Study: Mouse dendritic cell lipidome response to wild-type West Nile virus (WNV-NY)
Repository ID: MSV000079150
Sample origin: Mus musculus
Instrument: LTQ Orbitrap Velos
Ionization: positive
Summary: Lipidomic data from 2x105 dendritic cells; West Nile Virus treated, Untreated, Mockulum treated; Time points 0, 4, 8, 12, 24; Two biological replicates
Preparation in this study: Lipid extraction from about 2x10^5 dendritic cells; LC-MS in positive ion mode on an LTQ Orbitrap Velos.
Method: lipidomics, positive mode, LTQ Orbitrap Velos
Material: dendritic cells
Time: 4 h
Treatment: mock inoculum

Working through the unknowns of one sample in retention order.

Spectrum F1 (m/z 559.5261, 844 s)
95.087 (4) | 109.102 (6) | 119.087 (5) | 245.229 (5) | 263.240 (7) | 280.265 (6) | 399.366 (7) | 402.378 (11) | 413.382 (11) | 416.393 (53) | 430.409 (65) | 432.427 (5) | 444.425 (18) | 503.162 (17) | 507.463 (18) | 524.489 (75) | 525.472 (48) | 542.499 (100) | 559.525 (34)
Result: Tentative composition C36H67N2O2+. (p = 0.81).
Peak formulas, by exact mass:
95.087 = C7H11+
109.102 = C8H13+
119.087 = C9H11+
245.229 = C18H29+
263.240 = C18H31O+
280.265 = C18H34NO+
399.366 = C28H47O+
402.378 = C27H48NO+
413.382 = C29H49O+
416.393 = C28H50NO+
430.409 = C29H52NO+
432.427 = C29H54NO+
444.425 = C30H54NO+
524.489 = C36H62NO+
542.499 = C36H64NO2+
559.525 = C36H67N2O2+ precursor

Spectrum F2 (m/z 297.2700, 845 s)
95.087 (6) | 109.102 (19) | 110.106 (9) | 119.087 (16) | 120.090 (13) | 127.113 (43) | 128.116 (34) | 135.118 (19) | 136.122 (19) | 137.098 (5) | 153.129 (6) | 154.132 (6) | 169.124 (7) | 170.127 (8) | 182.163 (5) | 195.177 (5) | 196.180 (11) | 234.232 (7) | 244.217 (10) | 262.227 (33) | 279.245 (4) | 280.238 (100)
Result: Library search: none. No confident formula. Small ions: 95.087 C7H11+.

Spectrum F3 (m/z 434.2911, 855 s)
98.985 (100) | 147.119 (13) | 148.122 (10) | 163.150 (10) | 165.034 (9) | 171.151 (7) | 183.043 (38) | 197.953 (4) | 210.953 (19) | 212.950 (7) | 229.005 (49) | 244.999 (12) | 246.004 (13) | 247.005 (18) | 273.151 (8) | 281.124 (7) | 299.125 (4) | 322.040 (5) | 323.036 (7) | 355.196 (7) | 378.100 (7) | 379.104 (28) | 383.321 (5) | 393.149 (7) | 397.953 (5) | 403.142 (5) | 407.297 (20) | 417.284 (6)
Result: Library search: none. No confident formula. Small ions: 163.150 C12H19+, 147.119 C11H15+.

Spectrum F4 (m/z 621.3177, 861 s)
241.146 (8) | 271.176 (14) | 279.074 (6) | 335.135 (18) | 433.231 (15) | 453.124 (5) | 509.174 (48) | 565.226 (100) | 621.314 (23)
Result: Ion formula C33H51O7P2+; adduct and structure open. A better scan would help confirm this. Much of the strong signal is not assigned to this ion.

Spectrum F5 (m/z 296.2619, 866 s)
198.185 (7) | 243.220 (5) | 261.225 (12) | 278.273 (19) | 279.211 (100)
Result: Ion formula C18H34NO2+; adduct and structure open. A better scan would help confirm this. Much of the strong signal is not assigned to this ion.

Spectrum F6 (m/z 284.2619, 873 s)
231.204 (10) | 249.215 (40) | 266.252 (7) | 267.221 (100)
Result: Tentative composition C17H34NO2+.

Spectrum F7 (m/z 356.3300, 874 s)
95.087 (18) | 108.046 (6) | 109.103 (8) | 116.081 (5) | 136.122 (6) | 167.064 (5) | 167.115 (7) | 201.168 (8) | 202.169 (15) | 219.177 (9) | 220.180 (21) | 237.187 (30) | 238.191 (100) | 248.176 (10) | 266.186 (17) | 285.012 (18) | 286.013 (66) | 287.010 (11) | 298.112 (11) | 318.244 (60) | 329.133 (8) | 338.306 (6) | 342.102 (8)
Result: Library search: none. No confident formula. Small ions: 109.103 C8H13+, 95.087 C7H11+.

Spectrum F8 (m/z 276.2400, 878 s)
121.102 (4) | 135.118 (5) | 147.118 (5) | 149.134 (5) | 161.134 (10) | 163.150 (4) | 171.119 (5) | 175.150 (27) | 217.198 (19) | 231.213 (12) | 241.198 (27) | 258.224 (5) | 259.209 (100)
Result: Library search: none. No confident formula.

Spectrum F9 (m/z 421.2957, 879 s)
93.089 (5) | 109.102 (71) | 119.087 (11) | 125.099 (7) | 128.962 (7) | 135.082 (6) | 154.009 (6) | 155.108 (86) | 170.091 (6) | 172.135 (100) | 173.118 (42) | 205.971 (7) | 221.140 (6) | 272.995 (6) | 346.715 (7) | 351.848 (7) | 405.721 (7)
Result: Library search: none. Ranked ion formulas (unconfirmed): C20H41N2O7+ (score 0.15, explains 62%). Small ions: 119.087 C9H11+, 109.102 C8H13+.

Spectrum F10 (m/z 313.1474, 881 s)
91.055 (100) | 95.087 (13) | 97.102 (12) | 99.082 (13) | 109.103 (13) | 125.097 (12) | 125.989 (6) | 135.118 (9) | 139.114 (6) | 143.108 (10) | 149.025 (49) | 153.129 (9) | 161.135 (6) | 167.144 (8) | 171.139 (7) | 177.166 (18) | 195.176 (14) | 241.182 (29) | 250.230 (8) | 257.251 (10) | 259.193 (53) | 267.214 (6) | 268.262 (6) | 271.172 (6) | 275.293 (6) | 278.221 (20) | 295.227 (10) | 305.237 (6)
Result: [M+H]+ of C19H20O4; a weak lead is Benzyl butyl phthalate, CCCCOC(=O)c1ccccc1C(=O)OCc1ccccc1 or something close to it. Likely class: Benzene and substituted derivatives. (p = 0.58).
Peak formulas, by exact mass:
91.055 = C7H7+
95.087 = C7H11+
97.102 = C7H13+
99.082 = C6H11O+
109.103 = C8H13+
125.097 = C8H13O+
135.118 = C10H15+
139.114 = C9H15O+
143.108 = C8H15O2+
149.025 = C8H5O3+
161.135 = C12H17+
Candidates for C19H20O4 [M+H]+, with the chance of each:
0.45 Benzyl butyl phthalate, CCCCOC(=O)c1ccccc1C(=O)OCc1ccccc1
0.55 something else

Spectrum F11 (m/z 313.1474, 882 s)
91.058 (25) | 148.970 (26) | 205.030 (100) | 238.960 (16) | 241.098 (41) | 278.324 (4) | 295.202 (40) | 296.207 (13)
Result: Ion formula C19H21O4+; adduct and structure open. A better scan would help confirm this. Much of the strong signal is not assigned to this ion.

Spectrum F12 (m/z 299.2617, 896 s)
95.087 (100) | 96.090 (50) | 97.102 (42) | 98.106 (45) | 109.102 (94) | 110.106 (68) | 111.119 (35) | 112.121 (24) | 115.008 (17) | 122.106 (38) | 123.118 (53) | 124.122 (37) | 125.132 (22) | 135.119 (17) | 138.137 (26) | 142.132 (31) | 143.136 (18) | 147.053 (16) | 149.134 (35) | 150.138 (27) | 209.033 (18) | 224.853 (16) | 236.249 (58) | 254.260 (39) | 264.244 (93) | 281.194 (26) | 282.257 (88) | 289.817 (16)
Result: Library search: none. No confident formula. Small ions: 111.119 C8H15+, 97.102 C7H13+, 95.087 C7H11+.

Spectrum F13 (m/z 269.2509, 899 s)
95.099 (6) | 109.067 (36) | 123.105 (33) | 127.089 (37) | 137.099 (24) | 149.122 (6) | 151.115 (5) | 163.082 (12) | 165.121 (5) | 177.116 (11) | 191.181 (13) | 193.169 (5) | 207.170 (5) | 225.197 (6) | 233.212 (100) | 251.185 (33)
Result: Ion formula C17H33O2+; adduct and structure open. A better scan would help confirm this. Much of the strong signal is not assigned to this ion.

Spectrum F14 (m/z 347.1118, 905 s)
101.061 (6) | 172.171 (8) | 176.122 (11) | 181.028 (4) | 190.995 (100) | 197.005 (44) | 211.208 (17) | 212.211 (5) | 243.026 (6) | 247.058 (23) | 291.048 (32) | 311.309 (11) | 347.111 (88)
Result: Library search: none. Ranked ion formulas (unconfirmed): C13H19N2O9+ (score 0.73, explains 66%). If right, neutral C13H18N2O9, [M+H]+. If C13H19N2O9+: main product ions: 291.048 C9H11N2O9+, 247.058 C8H11N2O7+, 243.026 C8H7N2O7+, 197.005 C3H5N2O8+, 190.995 C4H3N2O7+, 101.061 C5H9O2+. Mass differences fit C4H8 to 291.048.

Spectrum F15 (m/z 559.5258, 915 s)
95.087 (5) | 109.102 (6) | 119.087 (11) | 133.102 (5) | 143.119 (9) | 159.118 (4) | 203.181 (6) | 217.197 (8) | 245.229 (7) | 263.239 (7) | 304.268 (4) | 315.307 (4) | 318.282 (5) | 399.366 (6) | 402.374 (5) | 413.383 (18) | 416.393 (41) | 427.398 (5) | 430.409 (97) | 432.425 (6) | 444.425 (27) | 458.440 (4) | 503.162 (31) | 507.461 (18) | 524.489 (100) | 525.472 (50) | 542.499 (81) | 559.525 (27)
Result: Tentative composition C36H67N2O2+. A better scan would help confirm this. (p = 0.72).
Peak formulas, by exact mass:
95.087 = C7H11+
109.102 = C8H13+
119.087 = C9H11+
133.102 = C10H13+
143.119 = C7H15N2O+
159.118 = C12H15+
203.181 = C15H23+
217.197 = C16H25+
245.229 = C18H29+
263.239 = C18H31O+
304.268 = C20H34NO+
315.307 = C23H39+
318.282 = C21H36NO+
399.366 = C28H47O+
413.383 = C29H49O+
416.393 = C28H50NO+
427.398 = C30H51O+
430.409 = C29H52NO+
432.425 = C29H54NO+
444.425 = C30H54NO+
458.440 = C31H56NO+
524.489 = C36H62NO+
542.499 = C36H64NO2+
559.525 = C36H67N2O2+ precursor

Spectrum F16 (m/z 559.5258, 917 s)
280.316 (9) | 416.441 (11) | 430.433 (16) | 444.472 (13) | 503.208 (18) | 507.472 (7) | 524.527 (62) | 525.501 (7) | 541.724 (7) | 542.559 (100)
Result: Tentative composition C36H67N2O2+. A better scan would help confirm this. Much of the strong signal is not assigned to this ion.

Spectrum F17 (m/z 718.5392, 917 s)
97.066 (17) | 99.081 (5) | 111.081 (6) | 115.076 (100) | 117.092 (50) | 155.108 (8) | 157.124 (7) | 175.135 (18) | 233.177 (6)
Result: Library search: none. Ranked ion formulas (unconfirmed): C39H77NO8P+ (score 0.24, explains 98%).

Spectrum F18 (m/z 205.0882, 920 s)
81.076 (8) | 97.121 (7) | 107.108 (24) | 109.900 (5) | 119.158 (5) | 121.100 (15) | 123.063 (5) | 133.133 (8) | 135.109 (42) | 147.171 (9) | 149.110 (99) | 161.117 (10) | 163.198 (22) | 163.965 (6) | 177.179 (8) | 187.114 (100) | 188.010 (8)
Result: Ion formula C12H13O3+; adduct and structure open. A better scan would help confirm this. Much of the strong signal is not assigned to this ion.

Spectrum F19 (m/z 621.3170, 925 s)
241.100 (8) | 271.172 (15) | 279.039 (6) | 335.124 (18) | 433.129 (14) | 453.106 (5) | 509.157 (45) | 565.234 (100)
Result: Ion formula C33H51O7P2+; adduct and structure open. A better scan would help confirm this. Much of the strong signal is not assigned to this ion.
